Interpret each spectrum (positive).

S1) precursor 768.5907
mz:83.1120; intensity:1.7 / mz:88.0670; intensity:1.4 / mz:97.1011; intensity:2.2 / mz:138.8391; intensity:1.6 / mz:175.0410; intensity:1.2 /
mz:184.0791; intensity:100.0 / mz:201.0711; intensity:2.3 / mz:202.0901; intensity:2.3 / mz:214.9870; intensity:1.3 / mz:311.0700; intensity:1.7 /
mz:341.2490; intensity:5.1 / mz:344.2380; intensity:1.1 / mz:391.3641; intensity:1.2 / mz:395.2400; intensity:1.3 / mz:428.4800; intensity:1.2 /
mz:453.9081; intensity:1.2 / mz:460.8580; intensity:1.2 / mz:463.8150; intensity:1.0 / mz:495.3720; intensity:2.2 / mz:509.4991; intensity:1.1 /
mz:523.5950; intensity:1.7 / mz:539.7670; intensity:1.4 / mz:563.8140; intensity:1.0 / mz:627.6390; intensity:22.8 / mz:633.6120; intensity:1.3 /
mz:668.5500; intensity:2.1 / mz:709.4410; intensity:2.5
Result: Best ion formula, uncertain: C44H83NO7P+. A better scan would help confirm this. Some main peaks are unassigned, so the spectrum may be mixed. Elutes at 2948 s.

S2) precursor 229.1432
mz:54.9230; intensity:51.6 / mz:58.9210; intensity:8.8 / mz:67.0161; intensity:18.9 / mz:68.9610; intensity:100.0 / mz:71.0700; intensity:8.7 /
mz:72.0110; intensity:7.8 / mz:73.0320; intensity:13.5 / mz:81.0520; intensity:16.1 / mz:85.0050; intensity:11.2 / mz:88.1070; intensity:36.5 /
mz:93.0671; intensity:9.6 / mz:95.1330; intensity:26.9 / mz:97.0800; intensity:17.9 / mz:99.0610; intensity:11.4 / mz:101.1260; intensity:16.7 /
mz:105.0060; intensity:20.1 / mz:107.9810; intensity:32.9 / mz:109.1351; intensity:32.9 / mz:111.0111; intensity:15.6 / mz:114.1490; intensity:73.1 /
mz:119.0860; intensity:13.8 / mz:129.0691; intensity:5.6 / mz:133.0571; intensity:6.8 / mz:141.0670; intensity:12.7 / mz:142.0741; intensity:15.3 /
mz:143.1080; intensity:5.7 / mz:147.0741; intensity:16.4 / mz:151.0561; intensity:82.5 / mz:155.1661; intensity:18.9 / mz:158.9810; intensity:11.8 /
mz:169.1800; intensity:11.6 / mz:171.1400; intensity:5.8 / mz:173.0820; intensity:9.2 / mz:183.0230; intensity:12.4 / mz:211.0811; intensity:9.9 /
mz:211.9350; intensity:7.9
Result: No confident match or formula. Elutes at 2953 s.

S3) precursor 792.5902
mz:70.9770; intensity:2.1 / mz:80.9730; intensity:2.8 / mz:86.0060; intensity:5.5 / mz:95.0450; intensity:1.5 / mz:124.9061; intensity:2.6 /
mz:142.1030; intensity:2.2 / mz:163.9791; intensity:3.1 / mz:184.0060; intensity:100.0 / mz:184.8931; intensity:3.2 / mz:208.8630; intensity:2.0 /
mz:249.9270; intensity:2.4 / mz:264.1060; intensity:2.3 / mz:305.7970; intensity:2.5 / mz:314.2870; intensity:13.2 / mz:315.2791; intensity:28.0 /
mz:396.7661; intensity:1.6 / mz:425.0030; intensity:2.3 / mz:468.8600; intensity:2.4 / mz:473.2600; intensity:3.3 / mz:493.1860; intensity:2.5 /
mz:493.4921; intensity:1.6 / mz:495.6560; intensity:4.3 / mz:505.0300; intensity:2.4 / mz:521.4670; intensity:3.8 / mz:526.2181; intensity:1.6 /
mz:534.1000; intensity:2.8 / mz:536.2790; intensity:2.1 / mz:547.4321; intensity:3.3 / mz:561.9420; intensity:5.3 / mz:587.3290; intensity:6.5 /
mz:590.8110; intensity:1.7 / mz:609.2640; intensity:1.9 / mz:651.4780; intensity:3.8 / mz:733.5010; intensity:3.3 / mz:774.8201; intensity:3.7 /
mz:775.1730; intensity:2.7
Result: A weak lead: PC 38:4, C46H84NO8P, [M+H-H2O]+. A better scan would help confirm this. Confidence 0.69. Elutes at 2949 s.

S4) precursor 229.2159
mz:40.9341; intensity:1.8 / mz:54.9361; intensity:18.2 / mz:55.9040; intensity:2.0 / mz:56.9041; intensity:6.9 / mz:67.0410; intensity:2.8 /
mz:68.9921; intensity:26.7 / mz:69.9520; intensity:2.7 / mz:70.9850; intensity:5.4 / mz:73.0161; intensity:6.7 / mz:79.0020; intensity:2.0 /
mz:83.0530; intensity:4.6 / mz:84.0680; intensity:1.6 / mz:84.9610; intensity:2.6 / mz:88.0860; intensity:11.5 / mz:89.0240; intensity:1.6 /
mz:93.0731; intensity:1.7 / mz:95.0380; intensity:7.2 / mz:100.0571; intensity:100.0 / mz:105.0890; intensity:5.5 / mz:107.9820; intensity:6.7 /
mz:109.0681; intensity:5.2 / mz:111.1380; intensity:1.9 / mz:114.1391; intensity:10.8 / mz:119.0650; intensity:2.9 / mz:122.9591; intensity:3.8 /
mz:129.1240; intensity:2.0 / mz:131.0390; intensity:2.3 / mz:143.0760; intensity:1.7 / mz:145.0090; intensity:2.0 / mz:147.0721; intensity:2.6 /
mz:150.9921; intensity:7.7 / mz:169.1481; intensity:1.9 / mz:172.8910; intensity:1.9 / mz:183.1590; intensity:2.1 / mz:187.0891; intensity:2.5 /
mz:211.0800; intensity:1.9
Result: Best ion formula, uncertain: C14H29O2+. A better scan would help confirm this. Some main peaks are unassigned, so the spectrum may be mixed. Elutes at 2953 s.

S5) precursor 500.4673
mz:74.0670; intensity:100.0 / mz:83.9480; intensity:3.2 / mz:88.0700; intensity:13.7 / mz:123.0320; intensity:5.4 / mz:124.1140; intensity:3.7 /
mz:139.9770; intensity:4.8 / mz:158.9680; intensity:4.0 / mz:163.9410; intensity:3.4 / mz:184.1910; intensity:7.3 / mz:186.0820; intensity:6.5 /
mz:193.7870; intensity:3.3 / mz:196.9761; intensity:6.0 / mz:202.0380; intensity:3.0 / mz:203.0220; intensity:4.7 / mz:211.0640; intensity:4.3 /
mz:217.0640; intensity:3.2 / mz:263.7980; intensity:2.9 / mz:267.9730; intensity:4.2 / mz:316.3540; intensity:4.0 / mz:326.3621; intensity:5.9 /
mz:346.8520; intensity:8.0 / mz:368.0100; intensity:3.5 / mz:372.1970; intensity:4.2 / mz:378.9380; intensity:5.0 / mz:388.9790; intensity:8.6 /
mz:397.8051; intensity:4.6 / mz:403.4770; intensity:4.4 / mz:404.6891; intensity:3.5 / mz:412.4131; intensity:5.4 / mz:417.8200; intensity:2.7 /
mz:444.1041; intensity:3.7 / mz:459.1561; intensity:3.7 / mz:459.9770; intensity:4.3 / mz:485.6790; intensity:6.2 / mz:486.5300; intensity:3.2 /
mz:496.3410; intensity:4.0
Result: Best ion formula, uncertain: C30H62NO4+. Some main peaks are unassigned, so the spectrum may be mixed. Elutes at 2949 s.

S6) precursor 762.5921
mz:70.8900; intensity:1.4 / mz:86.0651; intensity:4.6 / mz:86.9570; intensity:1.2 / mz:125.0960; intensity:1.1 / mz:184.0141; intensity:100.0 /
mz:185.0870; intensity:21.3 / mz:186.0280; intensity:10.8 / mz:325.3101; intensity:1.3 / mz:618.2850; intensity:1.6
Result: Best ion formula, uncertain: C42H83NO8P+. What was isolated is the M+2 isotope of that ion. Confidence 0.59. Elutes at 2952 s.

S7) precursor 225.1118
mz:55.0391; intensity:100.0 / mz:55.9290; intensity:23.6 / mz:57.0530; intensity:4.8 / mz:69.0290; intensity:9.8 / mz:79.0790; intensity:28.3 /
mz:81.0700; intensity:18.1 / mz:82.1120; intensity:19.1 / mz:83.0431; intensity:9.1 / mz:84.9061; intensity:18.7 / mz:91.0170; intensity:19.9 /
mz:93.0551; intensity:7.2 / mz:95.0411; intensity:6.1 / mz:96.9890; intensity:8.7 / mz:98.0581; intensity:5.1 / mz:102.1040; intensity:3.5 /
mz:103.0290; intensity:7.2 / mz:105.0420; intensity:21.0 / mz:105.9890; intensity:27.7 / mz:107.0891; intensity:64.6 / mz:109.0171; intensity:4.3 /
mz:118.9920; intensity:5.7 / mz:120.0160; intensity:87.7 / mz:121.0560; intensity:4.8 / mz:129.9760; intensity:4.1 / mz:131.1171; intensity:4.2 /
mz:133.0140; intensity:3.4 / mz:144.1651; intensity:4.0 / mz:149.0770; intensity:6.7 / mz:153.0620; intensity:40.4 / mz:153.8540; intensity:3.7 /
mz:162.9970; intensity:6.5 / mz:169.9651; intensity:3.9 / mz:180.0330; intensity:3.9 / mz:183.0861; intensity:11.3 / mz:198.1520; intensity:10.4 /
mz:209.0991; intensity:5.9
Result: Ion formula C12H17O4+; adduct and structure open. A better scan would help confirm this. Some main peaks are unassigned, so the spectrum may be mixed. Elutes at 2950 s.

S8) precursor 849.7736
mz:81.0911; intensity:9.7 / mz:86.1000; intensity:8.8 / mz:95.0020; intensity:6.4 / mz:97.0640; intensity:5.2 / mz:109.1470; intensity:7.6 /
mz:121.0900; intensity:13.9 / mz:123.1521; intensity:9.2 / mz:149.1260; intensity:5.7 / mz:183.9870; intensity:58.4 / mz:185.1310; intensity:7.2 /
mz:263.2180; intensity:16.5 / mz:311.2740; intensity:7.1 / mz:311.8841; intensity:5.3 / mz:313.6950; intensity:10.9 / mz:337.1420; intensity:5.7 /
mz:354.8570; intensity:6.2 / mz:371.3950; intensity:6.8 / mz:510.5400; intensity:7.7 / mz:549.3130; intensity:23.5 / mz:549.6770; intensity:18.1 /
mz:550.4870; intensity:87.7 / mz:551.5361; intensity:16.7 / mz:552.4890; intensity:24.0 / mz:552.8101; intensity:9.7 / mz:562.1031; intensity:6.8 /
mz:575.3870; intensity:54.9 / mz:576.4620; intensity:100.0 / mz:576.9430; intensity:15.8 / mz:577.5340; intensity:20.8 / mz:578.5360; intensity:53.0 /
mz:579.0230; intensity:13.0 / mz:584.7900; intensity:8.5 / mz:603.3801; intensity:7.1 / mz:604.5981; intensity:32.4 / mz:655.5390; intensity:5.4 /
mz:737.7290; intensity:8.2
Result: Best ion formula, uncertain: C53H102NO6+. What was isolated is the M+1 isotope of that ion. Elutes at 2951 s.

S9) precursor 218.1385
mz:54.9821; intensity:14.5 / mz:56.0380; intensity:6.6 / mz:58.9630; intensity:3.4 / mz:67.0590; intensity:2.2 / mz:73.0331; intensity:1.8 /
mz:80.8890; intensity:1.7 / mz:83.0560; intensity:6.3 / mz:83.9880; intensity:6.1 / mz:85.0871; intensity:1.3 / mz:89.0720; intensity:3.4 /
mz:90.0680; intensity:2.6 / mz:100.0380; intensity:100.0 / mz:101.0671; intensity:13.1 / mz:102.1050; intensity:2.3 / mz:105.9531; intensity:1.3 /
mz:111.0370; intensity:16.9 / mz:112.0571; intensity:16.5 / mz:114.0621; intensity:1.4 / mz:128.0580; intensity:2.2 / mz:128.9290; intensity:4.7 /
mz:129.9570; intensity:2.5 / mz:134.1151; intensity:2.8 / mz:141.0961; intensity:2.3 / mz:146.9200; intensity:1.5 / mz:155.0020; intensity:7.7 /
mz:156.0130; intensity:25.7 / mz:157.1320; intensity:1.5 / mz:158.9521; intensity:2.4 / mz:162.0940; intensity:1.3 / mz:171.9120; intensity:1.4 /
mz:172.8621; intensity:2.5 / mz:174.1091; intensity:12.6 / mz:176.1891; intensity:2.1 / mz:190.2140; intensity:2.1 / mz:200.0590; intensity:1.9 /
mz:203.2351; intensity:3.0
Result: Best ion formula, uncertain: C10H20NO4+. Elutes at 2952 s.

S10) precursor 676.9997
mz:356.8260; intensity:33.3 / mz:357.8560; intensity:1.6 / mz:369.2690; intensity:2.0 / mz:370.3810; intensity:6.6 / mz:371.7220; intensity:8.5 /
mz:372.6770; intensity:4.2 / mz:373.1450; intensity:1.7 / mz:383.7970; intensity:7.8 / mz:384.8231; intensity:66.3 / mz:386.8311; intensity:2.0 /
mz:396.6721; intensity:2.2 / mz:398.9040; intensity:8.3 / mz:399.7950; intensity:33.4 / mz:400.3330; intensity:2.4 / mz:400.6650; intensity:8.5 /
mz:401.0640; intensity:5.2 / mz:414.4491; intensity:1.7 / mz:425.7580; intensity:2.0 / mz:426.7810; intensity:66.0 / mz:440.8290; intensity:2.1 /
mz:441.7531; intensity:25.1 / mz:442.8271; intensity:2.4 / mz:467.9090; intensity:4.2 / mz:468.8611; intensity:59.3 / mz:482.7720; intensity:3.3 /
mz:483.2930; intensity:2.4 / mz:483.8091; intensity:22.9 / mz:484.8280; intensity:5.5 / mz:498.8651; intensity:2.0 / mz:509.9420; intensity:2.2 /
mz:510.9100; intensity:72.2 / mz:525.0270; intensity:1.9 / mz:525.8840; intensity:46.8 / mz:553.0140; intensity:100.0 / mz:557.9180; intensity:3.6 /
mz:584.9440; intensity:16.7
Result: Likely inorganic or metal-containing ion. Confidence 0.65. Elutes at 2956 s.

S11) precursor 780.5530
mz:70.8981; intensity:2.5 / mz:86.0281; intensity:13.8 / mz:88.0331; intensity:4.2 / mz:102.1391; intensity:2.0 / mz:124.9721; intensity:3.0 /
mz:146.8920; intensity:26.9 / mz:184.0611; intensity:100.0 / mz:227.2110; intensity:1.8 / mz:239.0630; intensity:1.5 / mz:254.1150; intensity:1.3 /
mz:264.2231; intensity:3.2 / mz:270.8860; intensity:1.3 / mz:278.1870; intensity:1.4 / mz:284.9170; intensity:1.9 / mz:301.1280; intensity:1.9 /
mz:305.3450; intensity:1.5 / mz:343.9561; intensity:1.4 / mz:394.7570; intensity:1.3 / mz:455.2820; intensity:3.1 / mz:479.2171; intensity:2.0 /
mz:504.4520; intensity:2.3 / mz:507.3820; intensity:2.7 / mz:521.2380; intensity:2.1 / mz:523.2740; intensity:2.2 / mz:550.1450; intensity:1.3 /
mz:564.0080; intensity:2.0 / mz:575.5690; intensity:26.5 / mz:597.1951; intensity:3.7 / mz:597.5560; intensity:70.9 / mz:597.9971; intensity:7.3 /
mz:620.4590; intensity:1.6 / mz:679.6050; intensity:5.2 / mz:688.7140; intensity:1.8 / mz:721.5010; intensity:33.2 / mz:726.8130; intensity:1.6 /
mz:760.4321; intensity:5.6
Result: Best ion formula, uncertain: C44H79NO8P+. Elutes at 2953 s.

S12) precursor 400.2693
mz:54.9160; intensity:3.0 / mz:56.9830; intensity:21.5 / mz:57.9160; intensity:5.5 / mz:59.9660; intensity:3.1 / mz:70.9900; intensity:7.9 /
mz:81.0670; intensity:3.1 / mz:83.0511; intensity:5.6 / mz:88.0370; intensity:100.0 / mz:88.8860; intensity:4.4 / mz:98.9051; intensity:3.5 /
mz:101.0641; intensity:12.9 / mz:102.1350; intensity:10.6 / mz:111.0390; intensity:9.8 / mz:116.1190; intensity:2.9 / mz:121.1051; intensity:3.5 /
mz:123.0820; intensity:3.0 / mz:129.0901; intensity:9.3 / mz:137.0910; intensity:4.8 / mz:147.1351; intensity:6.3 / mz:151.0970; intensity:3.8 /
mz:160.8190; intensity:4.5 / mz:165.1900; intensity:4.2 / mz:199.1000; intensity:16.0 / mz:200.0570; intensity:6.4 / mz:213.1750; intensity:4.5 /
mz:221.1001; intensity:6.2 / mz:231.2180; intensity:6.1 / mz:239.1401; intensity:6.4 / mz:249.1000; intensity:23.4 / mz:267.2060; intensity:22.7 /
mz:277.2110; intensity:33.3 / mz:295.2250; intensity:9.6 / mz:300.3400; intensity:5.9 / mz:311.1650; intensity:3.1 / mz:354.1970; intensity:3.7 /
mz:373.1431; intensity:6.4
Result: Best ion formula, uncertain: C21H38NO6+. Elutes at 2953 s.

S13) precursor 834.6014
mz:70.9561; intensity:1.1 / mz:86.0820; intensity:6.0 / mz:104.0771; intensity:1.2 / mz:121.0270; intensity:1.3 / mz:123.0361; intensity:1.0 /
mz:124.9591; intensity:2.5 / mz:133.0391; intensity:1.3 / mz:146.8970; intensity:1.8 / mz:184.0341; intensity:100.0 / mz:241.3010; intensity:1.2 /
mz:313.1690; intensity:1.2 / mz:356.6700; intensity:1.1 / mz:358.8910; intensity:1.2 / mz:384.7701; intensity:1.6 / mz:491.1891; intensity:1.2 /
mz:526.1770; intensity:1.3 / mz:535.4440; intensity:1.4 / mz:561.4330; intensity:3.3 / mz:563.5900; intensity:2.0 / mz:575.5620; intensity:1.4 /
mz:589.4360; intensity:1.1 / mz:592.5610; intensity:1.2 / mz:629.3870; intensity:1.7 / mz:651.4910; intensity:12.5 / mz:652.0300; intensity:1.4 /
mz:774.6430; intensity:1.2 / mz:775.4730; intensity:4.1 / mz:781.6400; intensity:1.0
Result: Best ion formula, uncertain: C48H85NO8P+. A better scan would help confirm this. Elutes at 2954 s.

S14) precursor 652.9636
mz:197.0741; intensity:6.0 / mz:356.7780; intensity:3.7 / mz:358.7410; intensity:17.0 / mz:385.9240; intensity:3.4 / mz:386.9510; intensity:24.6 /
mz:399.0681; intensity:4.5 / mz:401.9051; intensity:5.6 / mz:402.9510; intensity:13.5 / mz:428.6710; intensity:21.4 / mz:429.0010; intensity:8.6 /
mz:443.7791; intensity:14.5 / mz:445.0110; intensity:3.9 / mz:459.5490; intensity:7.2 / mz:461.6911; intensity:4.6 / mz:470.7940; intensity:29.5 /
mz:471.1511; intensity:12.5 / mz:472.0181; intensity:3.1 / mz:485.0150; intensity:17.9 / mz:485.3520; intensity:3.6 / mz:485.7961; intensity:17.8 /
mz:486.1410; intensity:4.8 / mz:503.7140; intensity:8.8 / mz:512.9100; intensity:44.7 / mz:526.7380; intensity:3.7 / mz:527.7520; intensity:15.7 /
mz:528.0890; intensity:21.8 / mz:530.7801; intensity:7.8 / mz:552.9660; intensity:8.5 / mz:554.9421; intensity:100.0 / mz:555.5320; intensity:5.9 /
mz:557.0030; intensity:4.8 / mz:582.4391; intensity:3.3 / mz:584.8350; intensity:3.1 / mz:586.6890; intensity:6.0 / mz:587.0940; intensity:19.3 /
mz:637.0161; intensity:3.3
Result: Likely inorganic or metal-containing ion. Confidence 0.65. Elutes at 2957 s.

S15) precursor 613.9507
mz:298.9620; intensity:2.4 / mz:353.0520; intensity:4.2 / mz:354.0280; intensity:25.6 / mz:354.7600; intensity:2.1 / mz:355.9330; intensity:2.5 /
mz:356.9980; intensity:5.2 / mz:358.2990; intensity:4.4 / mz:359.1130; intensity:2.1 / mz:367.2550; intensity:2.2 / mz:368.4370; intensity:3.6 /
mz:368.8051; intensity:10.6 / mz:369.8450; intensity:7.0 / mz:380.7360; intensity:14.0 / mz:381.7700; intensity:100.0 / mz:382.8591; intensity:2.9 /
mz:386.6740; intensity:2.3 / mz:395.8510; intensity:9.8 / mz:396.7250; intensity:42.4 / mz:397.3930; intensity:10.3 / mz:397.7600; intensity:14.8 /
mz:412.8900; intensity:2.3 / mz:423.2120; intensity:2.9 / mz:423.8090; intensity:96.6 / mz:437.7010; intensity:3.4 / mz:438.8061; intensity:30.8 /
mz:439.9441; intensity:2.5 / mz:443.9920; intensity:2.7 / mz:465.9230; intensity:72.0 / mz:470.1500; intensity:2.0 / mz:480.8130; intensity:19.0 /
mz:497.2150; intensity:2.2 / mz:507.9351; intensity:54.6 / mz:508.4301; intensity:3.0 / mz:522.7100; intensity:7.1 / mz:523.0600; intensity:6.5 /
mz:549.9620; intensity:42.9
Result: Likely inorganic or metal-containing ion. Confidence 0.65. Elutes at 2949 s.

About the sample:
Organism or sample type: Homo sapiens
Mass spectrometer: Orbitrap Eclipse
Study design: Lipidomics of NIST SRM 1950 reference plasma was used to test a capillary LC/nanoelectrospray method on an Orbitrap Tribrid instrument. MS/MS acquisition in the Orbitrap analyzer was compared with acquisition in the quadrupole linear ion trap (QLT), each in triplicate.
Run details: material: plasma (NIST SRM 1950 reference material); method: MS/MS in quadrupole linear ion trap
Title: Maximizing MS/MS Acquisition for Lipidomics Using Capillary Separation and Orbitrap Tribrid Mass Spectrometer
